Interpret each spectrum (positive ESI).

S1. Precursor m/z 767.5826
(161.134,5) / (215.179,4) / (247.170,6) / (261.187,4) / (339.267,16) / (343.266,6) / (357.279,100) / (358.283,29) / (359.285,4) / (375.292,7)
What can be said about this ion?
Tentatively CC(CCC(=O)OC1CCC2(C)C(CCC3C2CC(O)C2(C)C(C(C)CCC(=O)O)CCC32)C1)C1CCC2C3CCC4CC(O)CCC4(C)C3CC(O)C12C or a related isomer (C48H78O7, [M+H]+). Likely class: Steroids and steroid derivatives. Confidence 0.52. Eluted at 5.6 min.
Structure candidates for C48H78O7 [M+H]+, most likely first: CC(CCC(=O)OC1CCC2(C)C(C1)CC(O)C1C2CCC2(C)C(C(C)CCC(=O)O)CCC12)C1CCC2C3C(O)CC4CC(O)CCC4(C)C3CCC12C (0.12); CC(CCC(=O)OC1CCC2(C)C(CCC3C2CC(O)C2(C)C(C(C)CCC(=O)O)CCC32)C1)C1CCC2C3CCC4CC(O)CCC4(C)C3CC(O)C12C (0.08); CC(CCC(=O)O)C1CCC2C3C(O)CC4CC(OC(=O)CCC(C)C5CCC6C7CCC8CC(O)CCC8(C)C7CC(O)C56C)CCC4(C)C3CCC12C (0.03); CC(CCC(=O)OC1CCC2(C)C(C1)CC(O)C1C2CCC2(C)C(C(C)CCC(=O)O)CCC12)C1CCC2C3CC(O)C4CC(O)CCC4(C)C3CCC12C (0.03); CC(CCC(=O)OC1CC2CC(O)CCC2(C)C2CCC3(C)C(C(C)CCC(=O)O)CCC3C12)C1CCC2C3C(O)CC4CC(O)CCC4(C)C3CCC12C (0.03); something else (0.71)
Peak formulas, by exact mass: 161.134 C12H17+; 247.170 C16H23O2+; 343.266 C23H35O2+; 357.279 C24H37O2+; 375.292 C24H39O3+

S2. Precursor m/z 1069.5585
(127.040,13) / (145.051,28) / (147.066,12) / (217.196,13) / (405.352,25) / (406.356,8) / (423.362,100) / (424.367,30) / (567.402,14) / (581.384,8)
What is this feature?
Composition C54H85O21+; not identified further. Eluted at 5.6 min.

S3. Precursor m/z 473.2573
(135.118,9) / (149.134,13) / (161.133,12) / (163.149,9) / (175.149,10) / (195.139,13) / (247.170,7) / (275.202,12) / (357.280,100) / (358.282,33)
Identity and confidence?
Composition C24H41O7S+; not identified further. Eluted at 5.2 min.

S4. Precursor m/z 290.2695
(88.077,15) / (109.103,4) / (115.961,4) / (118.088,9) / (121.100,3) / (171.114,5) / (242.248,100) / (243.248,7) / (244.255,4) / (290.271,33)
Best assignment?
Ion formula probably C16H36NO3+. Another ion of the same compound would help confirm this. Confidence 0.53. Eluted at 5.2 min.
Peak formulas, by exact mass: 88.077 C4H10NO+; 242.248 C15H32NO+ (CH4O2 lost); 290.271 C16H36NO3+ (precursor)

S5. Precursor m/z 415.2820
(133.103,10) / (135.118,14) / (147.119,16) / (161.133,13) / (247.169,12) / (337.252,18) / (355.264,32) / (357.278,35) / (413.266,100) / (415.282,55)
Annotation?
Composition C24H40NaO4+; not identified further. Likely class: Steroids and steroid derivatives. Confidence 1.00. Eluted at 6.0 min.
Peak formulas, by exact mass: 135.118 C10H15+; 147.119 C11H15+; 161.133 C12H17+; 247.169 C14H24NaO2+; 337.252 C22H34NaO+ (C2H6O3 lost); 355.264 C22H36NaO2+ (C2H4O2 lost); 357.278 C22H38NaO2+ (C2H2O2 lost); 415.282 C24H40NaO4+ (precursor)

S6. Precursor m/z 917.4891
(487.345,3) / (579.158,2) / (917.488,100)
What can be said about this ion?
C47H74NaO16+; most likely C47H74O16 as [M+Na]+. No structure assigned. Another ion of the same compound would help confirm this. Confidence 0.75. Eluted at 6.2 min.
Peak formulas, by exact mass: 487.345 C30H47O5+; 917.488 C47H74NaO16+ (precursor)

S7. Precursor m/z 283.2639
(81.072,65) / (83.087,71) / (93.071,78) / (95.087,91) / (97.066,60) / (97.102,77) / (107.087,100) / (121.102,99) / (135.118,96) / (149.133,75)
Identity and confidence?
C18H35O2+; most likely C18H34O2 as [M+H]+. No structure assigned. Likely class: Fatty Acyls. Confidence 0.86. Eluted at 7.1 min.
Peak formulas, by exact mass: 93.071 C7H9+; 95.087 C7H11+; 97.066 C6H9O+; 97.102 C7H13+; 107.087 C8H11+; 121.102 C9H13+; 135.118 C10H15+; 149.133 C11H17+

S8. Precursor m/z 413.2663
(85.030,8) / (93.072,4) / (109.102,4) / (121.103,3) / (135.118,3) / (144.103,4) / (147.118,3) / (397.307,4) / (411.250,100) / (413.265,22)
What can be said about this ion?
Composition C24H38NaO4+; not identified further. A better scan would help confirm this. Eluted at 5.7 min.

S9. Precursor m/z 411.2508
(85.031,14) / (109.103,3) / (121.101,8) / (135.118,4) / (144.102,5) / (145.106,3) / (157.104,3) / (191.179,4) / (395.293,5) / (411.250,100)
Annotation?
Composition C24H36NaO4+; not identified further. A better scan would help confirm this. Eluted at 5.7 min.

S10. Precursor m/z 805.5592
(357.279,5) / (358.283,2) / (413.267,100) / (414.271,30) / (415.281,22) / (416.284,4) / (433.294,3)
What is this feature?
Tentatively CC(CCC(=O)O)C1CCC2C3C(O)CC4CC(OC(=O)CCC(C)C5CCC6C7C(O)CC8CC(O)CCC8(C)C7CC(O)C56C)CCC4(C)C3CCC12C or a related isomer (C48H78O8, [M+Na]+). Another ion of the same compound would help confirm this. Confidence 0.51. Eluted at 6.0 min.
Peak formulas, by exact mass: 413.267 C24H38NaO4+

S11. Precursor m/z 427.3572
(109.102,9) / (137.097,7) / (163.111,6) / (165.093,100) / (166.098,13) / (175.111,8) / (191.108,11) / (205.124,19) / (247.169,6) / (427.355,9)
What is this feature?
Ion formula probably C29H47O2+. A better scan would help confirm this. Much of the strong signal is not assigned to this ion. Eluted at 8.2 min.

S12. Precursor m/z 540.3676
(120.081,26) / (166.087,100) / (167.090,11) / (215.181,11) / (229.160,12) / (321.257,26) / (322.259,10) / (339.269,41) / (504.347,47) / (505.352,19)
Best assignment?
Likely Phe-DCA, CC(CCC(=O)NC(Cc1ccccc1)C(=O)O)C1CCC2C3CCC4CC(O)CCC4(C)C3CC(O)C12C (C33H49NO5, [M+H]+). Likely class: Steroids and steroid derivatives. Confidence 0.72. Eluted at 6.3 min.
Structure candidates for C33H49NO5 [M+H]+, most likely first: Phe-DCA, CC(CCC(=O)NC(Cc1ccccc1)C(=O)O)C1CCC2C3CCC4CC(O)CCC4(C)C3CC(O)C12C (0.72); Phenylalanine conjugated chenodeoxycholic acid, CC(CCC(=O)NC(Cc1ccccc1)C(=O)O)C1CCC2C3C(O)CC4CC(O)CCC4(C)C3CCC12C (0.04); something else (0.24)
Peak formulas, by exact mass: 120.081 C8H10N+ phenylalanine immonium; 166.087 C9H12NO2+ from *NC(Cc1ccccc1)C(=O)O; 215.181 C16H23+; 229.160 C16H21O+; 339.269 C24H35O+

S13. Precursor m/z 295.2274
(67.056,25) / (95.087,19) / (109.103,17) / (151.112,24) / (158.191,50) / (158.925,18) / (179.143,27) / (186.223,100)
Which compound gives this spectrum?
Ion formula probably C18H31O3+. A better scan would help confirm this. Much of the strong signal is not assigned to this ion. Eluted at 6.7 min.

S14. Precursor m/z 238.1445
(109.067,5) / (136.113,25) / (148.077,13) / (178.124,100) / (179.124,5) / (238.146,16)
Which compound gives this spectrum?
C13H20NO3+; most likely C13H19NO3 as [M+H]+. No structure assigned. Confidence 0.85. Eluted at 5.0 min.
Peak formulas, by exact mass: 136.113 C9H14N+; 148.077 C9H10NO+ (C4H10O2 lost); 178.124 C11H16NO+ (C2H4O2 lost); 238.146 C13H20NO3+ (precursor)

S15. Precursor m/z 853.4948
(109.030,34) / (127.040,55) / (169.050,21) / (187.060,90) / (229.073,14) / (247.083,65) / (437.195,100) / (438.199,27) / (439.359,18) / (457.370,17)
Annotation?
C45H73O15+; most likely C45H72O15 as [M+H]+. No structure assigned. Confidence 0.93. Eluted at 5.8 min.
Peak formulas, by exact mass: 109.030 C6H5O2+; 127.040 C6H7O3+; 169.050 C8H9O4+; 187.060 C8H11O5+; 229.073 C10H13O6+; 247.083 C10H15O7+; 439.359 C30H47O2+; 457.370 C30H49O3+

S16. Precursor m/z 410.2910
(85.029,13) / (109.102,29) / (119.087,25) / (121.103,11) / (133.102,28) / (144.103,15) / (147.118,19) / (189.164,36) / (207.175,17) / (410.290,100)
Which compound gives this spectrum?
C23H40NO5+; most likely C23H39NO5 as [M+H]+. No structure assigned. Confidence 0.78. Eluted at 5.4 min.
Peak formulas, by exact mass: 85.029 C4H5O2+; 109.102 C8H13+; 119.087 C9H11+; 121.103 C9H13+; 133.102 C10H13+; 144.103 C7H14NO2+; 147.118 C11H15+; 189.164 C14H21+; 207.175 C14H23O+; 410.290 C23H40NO5+ (precursor)

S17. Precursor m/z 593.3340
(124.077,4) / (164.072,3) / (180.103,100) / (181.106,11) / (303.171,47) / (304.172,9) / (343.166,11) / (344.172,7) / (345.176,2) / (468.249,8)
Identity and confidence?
[M+H]+ of C33H44N4O6; best candidate, uncertain: Urobilinogen, CCC1=C(C)C(Cc2[nH]c(Cc3[nH]c(CC4NC(=O)C(C)=C4CC)c(C)c3CCC(=O)O)c(CCC(=O)O)c2C)NC1=O. Likely class: Tetrapyrroles and derivatives. Confidence 0.69. Eluted at 5.3 min.
Structure candidates for C33H44N4O6 [M+H]+, most likely first: Urobilinogen, CCC1=C(C)C(Cc2[nH]c(Cc3[nH]c(CC4NC(=O)C(C)=C4CC)c(C)c3CCC(=O)O)c(CCC(=O)O)c2C)NC1=O (0.69); CCC1=C(C)C(Cc2[nH]c(Cc3[nH]c(CC4NC(=O)C(CC)=C4C)c(C)c3CCC(=O)O)c(CCC(=O)O)c2C)NC1=O (0.06); something else (0.25)
Peak formulas, by exact mass: 124.077 C7H10NO+; 180.103 C10H14NO2+; 303.171 C17H23N2O3+; 343.166 C19H23N2O4+; 468.249 C26H34N3O5+

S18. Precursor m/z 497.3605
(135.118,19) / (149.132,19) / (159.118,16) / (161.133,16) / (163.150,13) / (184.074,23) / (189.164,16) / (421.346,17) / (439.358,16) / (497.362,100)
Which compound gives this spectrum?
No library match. No formula scored well. Fragments with one fitting formula: 163.150 C12H19+, 161.133 C12H17+, 159.118 C12H15+, 149.132 C11H17+, 135.118 C10H15+. Eluted at 6.4 min.

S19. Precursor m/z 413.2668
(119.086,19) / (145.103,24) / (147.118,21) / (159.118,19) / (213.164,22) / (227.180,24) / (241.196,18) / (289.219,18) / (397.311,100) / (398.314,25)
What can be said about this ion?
C24H38NaO4+; most likely C24H38O4 as [M+Na]+. No structure assigned. Likely class: Steroids and steroid derivatives. Confidence 0.74. Eluted at 6.1 min.
Structure candidates for C24H38O4 [M+Na]+, most likely first: Apocholic acid, CC(CCC(=O)O)C1CCC2=C3CCC4CC(O)CCC4(C)C3CC(O)C21C (0.29); 7alpha,12alpha-Dihydroxy-5beta-chol-2-en-24-oic Acid, CC(CCC(=O)O)C1CCC2C3C(O)CC4CC=CCC4(C)C3CC(O)C12C (0.05); something else (0.66)
Peak formulas, by exact mass: 119.086 C9H11+; 145.103 C11H13+; 147.118 C11H15+; 159.118 C12H15+; 213.164 C16H21+; 227.180 C17H23+; 241.196 C18H25+; 289.219 C19H29O2+

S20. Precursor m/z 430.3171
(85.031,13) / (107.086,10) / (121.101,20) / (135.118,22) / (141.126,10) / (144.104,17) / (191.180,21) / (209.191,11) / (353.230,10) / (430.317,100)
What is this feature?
Ion formula probably C23H44NO6+. A better scan would help confirm this. Eluted at 5.0 min.

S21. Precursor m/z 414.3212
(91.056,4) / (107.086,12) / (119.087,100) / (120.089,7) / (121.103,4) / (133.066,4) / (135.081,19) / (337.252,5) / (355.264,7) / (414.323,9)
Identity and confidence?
Ion formula probably C23H44NO5+. Confidence 0.88. Eluted at 5.8 min.
Peak formulas, by exact mass: 91.056 C7H7+; 107.086 C8H11+; 119.087 C9H11+; 121.103 C9H13+; 135.081 C9H11O+; 414.323 C23H44NO5+ (precursor)

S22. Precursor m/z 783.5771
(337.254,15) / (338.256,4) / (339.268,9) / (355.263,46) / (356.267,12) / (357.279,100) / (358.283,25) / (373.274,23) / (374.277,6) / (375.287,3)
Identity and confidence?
Tentatively CC(CCC(=O)O)C1CCC2C3C(O)CC4CC(OC(=O)CCC(C)C5CCC6C7C(O)CC8CC(O)CCC8(C)C7CC(O)C56C)CCC4(C)C3CCC12C or a related isomer (C48H78O8, [M+H]+). Confidence 0.52. Eluted at 6.0 min.
Structure candidates for C48H78O8 [M+H]+, most likely first: CC(CCC(=O)O)C1CCC2C3C(O)CC4CC(OC(=O)CCC(C)C5CCC6C7C(O)CC8CC(O)CCC8(C)C7CC(O)C56C)CCC4(C)C3CCC12C (0.38); CC(CCC(=O)OC1CCC2(C)C(C1)CC(O)C1C2CC(O)C2(C)C(C(C)CCC(=O)O)CCC12)C1CCC2C3CCC4CC(O)CCC4(C)C3CC(O)C12C (0.10); CC(CCC(=O)OC1CCC2(C)C(C1)CC(O)C1C2CC(O)C2(C)C(C(C)CCC(=O)O)CCC12)C1CCC2C3C(O)CC4CC(O)CCC4(C)C3CCC12C (0.07); something else (0.45)
Peak formulas, by exact mass: 337.254 C24H33O+; 339.268 C24H35O+; 355.263 C24H35O2+; 357.279 C24H37O2+; 373.274 C24H37O3+

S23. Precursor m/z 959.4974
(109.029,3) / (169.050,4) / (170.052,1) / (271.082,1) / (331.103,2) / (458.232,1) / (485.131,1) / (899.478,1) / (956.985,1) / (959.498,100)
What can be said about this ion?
C49H76NaO17+; most likely C49H76O17 as [M+Na]+. No structure assigned. Likely class: Prenol lipids. Another ion of the same compound would help confirm this. Confidence 0.82. Eluted at 6.6 min.
Peak formulas, by exact mass: 109.029 C6H5O2+; 169.050 C8H9O4+; 899.478 C47H72NaO15+ (C2H4O2 lost); 959.498 C49H76NaO17+ (precursor)

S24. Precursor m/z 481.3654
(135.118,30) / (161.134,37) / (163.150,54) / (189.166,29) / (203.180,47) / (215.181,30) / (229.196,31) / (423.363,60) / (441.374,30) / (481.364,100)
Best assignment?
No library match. Formula candidates: C30H50NaO3+ (86% of fragment height); C32H49O3+ (81% of fragment height). Fragments with one fitting formula: 163.150 C12H19+, 161.134 C12H17+, 135.118 C10H15+. Eluted at 7.3 min.

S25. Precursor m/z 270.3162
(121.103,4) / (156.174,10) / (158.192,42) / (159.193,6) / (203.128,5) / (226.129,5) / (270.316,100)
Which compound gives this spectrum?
Composition C18H40N+; not identified further. A better scan would help confirm this. Eluted at 6.1 min.

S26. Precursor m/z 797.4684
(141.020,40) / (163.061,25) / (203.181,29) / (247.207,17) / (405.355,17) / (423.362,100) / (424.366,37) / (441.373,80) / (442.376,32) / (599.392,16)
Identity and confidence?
Composition C42H69O14+; not identified further. Likely class: Prenol lipids. Confidence 1.00. Eluted at 5.4 min.
Peak formulas, by exact mass: 141.020 C6H5O4+; 163.061 C6H11O5+; 203.181 C15H23+; 247.207 C17H27O+; 405.355 C30H45+; 441.373 C30H49O2+

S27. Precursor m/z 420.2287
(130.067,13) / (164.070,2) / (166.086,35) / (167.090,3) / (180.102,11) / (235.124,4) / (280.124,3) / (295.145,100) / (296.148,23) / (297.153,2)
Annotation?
Ion formula probably C25H30N3O3+. Confidence 0.61. Eluted at 5.0 min.
Peak formulas, by exact mass: 130.067 C9H8N+; 166.086 C9H12NO2+; 180.102 C10H14NO2+; 235.124 C16H15N2+; 295.145 C18H19N2O2+

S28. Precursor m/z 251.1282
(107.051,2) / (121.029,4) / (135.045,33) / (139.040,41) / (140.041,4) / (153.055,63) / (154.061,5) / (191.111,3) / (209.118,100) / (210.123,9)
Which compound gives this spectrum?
C14H19O4+; most likely C14H18O4 as [M+H]+. No structure assigned. Confidence 0.79. Eluted at 5.4 min.
Peak formulas, by exact mass: 121.029 C7H5O2+; 135.045 C8H7O2+; 139.040 C7H7O3+; 153.055 C8H9O3+ (C6H10O lost); 209.118 C12H17O3+ (C2H2O lost)

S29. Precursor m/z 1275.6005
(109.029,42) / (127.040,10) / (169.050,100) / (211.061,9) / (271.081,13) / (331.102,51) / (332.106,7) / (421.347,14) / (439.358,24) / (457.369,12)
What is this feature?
Likely Soyasaponin Af, CC(=O)OCC1OC(OC2C(O)COC(OC3C(O)C(C)(C)CC4C5=CCC6C7(C)CCC(OC8OC(C(=O)O)C(O)C(O)C8OC8OC(CO)C(O)C(O)C8O)C(C)(CO)C7CCC6(C)C5(C)CCC43C)C2O)C(OC(C)=O)C(OC(C)=O)C1OC(C)=O or a close isomer (C61H94O28, [M+H]+). Likely class: Organooxygen compounds. Confidence 0.78. Eluted at 5.0 min.
Structure candidates for C61H94O28 [M+H]+, most likely first: Soyasaponin Af, CC(=O)OCC1OC(OC2C(O)COC(OC3C(O)C(C)(C)CC4C5=CCC6C7(C)CCC(OC8OC(C(=O)O)C(O)C(O)C8OC8OC(CO)C(O)C(O)C8O)C(C)(CO)C7CCC6(C)C5(C)CCC43C)C2O)C(OC(C)=O)C(OC(C)=O)C1OC(C)=O (0.78); something else (0.22)
Peak formulas, by exact mass: 109.029 C6H5O2+; 127.040 C6H7O3+; 169.050 C8H9O4+; 211.061 C10H11O5+; 271.081 C12H15O7+; 421.347 C30H45O+; 439.358 C30H47O2+; 457.369 C30H49O3+

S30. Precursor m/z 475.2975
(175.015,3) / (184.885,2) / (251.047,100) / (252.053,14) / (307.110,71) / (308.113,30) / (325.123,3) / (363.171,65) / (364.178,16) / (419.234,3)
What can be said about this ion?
[M+H]+ of C28H43O4P; best candidate, uncertain: bis(2,4-ditert-butylphenyl) hydrogen phosphate, CC(C)(C)c1ccc(OP(=O)(O)Oc2ccc(C(C)(C)C)cc2C(C)(C)C)c(C(C)(C)C)c1. Likely class: Organic phosphoric acids and derivatives. A better scan would help confirm this. Confidence 0.54. Eluted at 8.2 min.
Structure candidates for C28H43O4P [M+H]+, most likely first: bis(2,4-ditert-butylphenyl) hydrogen phosphate, CC(C)(C)c1ccc(OP(=O)(O)Oc2ccc(C(C)(C)C)cc2C(C)(C)C)c(C(C)(C)C)c1 (0.54); something else (0.46)
Peak formulas, by exact mass: 251.047 C12H12O4P+; 307.110 C16H20O4P+

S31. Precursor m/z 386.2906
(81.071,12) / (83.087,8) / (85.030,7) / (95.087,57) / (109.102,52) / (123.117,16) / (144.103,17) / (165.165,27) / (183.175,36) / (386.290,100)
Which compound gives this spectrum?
C21H40NO5+; most likely C21H39NO5 as [M+H]+. No structure assigned. Confidence 0.85. Eluted at 5.3 min.
Peak formulas, by exact mass: 85.030 C4H5O2+; 95.087 C7H11+; 109.102 C8H13+; 123.117 C9H15+; 144.103 C7H14NO2+; 165.165 C12H21+; 183.175 C12H23O+; 386.290 C21H40NO5+ (precursor)

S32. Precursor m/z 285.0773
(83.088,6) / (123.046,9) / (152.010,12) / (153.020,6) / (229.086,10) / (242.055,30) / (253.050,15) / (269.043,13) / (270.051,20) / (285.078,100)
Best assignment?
Ion formula probably C16H13O5+. Eluted at 5.3 min.

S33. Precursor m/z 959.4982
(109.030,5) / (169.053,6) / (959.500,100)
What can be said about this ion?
Composition C49H76NaO17+; not identified further. Another ion of the same compound would help confirm this. Eluted at 6.6 min.

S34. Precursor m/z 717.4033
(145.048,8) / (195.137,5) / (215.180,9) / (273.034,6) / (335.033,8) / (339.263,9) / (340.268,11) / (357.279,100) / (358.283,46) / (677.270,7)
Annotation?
Ion formula probably C36H61O14+. Another ion of the same compound would help confirm this. Confidence 0.70. Eluted at 5.0 min.
Peak formulas, by exact mass: 215.180 C16H23+; 357.279 C24H37O2+

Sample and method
Organism: Acinonyx jubatus
MS platform: maXis
Study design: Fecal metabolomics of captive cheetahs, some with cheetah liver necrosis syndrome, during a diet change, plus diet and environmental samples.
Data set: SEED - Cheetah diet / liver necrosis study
Tags: cheetah, liver, diet, food, fecal
Repository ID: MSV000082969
